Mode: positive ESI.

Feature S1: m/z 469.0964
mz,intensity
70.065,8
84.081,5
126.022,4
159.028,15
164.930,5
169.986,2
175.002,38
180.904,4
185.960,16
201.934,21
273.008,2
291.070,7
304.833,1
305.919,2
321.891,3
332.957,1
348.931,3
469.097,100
Low-mass fragments fit 84.081 C5H10N+, 70.065 C4H8N+. Possible markers: 70.065 (proline immonium). tR 0.4 min.

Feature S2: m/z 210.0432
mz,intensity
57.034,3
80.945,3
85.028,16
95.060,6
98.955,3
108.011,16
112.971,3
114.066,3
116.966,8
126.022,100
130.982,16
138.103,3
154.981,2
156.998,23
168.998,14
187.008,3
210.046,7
Tentative composition C6H12NO5S+. tR 0.5 min.
Peak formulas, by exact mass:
85.028 C4H5O2+
108.011 C2H6NO2S+
126.022 C2H8NO3S+ (C4H4O2 lost)

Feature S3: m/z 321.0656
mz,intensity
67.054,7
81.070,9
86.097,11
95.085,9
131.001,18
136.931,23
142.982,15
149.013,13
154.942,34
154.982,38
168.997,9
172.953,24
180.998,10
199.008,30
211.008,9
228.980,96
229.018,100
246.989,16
Low-mass fragments fit 95.085 C7H11+, 86.097 C5H12N+, 81.070 C6H9+, 67.054 C5H7+. tR 0.6 min.

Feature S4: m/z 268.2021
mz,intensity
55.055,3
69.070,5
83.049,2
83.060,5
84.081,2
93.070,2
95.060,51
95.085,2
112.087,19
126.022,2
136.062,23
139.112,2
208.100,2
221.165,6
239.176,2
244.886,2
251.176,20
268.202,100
Ion C14H26N3O2+, likely [M+H]+ of C14H25N3O2; structure open. A better scan would help confirm this. tR 0.7 min.
Peak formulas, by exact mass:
55.055 C4H7+
69.070 C5H9+
83.049 C5H7O+
83.060 C4H7N2+
95.060 C5H7N2+
112.087 C5H10N3+
221.165 C13H21N2O+ (CH5NO lost)
239.176 C13H23N2O2+ (CH3N lost)
251.176 C14H23N2O2+ (NH3 lost)
268.202 C14H26N3O2+ precursor

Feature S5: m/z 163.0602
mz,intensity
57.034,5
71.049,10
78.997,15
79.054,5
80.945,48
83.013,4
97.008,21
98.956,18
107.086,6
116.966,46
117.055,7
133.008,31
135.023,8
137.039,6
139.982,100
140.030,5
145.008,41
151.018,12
Tentative composition C6H11O5+. A better scan would help confirm this. Some main peaks are unassigned, so the spectrum may be mixed. tR 0.9 min.

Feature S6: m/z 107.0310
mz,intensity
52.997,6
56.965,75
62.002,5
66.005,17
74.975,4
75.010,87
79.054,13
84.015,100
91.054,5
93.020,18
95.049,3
No confident match or formula. tR 0.9 min.

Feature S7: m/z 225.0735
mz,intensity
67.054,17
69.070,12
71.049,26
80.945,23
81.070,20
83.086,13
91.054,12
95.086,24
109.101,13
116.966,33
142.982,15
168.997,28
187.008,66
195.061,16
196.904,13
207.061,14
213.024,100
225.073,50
Tentative composition C9H14NaO5+. Another ion of the same compound would help confirm this. tR 1.4 min.

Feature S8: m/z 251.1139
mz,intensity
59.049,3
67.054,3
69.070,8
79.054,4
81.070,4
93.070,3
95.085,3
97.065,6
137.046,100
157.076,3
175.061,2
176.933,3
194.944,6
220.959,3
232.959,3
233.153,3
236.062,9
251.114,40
Tentative composition C11H15N4O3+. A better scan would help confirm this. tR 1.5 min.
Peak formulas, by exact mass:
69.070 C5H9+
97.065 C6H9O+
137.046 C5H5N4O+
251.114 C11H15N4O3+ precursor

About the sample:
Organism or sample type: Mus musculus
MS platform: Q Exactive
Preparation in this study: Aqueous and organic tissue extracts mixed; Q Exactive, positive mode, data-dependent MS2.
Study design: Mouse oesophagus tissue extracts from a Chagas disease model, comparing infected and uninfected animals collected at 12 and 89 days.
Method: Q Exactive, positive mode, ddMS2
Material: oesophagus tissue
Extract: aqueous and organic extracts mixed
Title: Mice GIMap Oesophagus Positive
Repository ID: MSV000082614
